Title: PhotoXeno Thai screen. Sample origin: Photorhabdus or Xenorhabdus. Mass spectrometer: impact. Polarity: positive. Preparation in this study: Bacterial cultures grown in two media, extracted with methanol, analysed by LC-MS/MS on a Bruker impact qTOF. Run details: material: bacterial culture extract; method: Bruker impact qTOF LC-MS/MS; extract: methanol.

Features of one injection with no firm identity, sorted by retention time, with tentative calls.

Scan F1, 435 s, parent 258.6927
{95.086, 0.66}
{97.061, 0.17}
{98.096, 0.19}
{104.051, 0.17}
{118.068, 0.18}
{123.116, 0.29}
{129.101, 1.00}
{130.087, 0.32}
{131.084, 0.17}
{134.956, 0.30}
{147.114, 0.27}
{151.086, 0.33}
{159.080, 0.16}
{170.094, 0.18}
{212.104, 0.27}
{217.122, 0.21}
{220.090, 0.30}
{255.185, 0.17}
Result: Formula: undetermined. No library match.

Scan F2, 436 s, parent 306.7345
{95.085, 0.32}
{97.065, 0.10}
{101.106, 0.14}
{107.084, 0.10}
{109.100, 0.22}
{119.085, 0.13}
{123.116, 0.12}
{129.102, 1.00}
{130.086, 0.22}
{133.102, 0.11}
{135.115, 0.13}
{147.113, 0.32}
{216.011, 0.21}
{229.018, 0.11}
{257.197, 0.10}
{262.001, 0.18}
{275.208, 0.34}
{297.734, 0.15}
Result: Small ions: 101.106 C5H13N2+. Formula: undetermined. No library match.

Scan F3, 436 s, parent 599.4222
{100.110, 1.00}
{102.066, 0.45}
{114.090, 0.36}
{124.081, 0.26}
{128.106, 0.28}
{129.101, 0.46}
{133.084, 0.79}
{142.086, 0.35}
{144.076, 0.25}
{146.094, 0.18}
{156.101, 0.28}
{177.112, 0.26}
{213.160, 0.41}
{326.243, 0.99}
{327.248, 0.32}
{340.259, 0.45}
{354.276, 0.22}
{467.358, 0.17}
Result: Ion C33H55N6O4+, likely [M+H]+ of C33H54N6O4; structure open. A better scan would help confirm this.
Annotated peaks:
- 100.110 C6H14N+
- 102.066 C3H8N3O+
- 114.090 C6H12NO+
- 128.106 C7H14NO+
- 129.101 C6H13N2O+
- 142.086 C7H12NO2+
- 144.076 C5H10N3O2+
- 156.101 C8H14NO2+
- 213.160 C11H21N2O2+
Possible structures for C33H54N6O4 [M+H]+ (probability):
- Rhabdopeptide I, CNC(C(=O)NC(C(=O)N(C)C(C(=O)N(C)C(C(=O)NCCc1c[nH]c2ccccc12)C(C)C)C(C)C)C(C)C)C(C)C, p=0.43
- something else, p=0.57

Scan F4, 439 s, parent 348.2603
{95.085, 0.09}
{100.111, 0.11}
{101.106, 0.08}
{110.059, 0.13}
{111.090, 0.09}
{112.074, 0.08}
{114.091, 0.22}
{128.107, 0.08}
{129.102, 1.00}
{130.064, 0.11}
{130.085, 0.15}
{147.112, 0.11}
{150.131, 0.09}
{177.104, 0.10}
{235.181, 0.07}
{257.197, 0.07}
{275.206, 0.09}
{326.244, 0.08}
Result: Small ions: 101.106 C5H13N2+, 100.111 C6H14N+. Formula: undetermined. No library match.

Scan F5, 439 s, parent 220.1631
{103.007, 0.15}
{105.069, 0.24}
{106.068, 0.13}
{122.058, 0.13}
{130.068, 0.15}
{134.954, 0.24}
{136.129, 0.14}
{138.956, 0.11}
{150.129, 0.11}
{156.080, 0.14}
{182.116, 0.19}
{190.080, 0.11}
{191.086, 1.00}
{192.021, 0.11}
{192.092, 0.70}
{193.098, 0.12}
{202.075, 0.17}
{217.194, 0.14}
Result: Formula: undetermined. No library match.

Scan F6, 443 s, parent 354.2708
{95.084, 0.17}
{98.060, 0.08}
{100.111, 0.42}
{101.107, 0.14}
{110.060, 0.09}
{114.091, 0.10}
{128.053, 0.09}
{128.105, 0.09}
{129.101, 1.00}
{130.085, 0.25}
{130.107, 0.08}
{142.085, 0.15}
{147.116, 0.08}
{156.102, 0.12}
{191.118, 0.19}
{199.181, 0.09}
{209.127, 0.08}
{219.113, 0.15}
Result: Small ions: 101.107 C5H13N2+, 100.111 C6H14N+. Formula: undetermined. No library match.

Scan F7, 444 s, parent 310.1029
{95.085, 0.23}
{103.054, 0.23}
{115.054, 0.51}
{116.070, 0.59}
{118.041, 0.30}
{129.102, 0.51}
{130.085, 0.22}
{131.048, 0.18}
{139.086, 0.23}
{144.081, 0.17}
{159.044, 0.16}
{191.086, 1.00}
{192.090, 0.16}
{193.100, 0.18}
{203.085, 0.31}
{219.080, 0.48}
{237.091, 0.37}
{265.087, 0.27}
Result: Small ions: 116.070 C5H10NO2+. Candidate ion formulas, none certain: C18H16NO4+ 0.11. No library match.

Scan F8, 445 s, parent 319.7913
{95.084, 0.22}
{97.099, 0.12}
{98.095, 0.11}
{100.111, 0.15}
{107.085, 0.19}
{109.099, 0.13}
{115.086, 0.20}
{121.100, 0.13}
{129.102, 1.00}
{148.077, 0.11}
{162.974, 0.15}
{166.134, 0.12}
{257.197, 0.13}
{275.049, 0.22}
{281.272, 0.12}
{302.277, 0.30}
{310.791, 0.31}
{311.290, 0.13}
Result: Small ions: 115.086 C5H11N2O+, 100.111 C6H14N+, 98.095 C6H12N+, 97.099 C7H13+. Formula: undetermined. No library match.
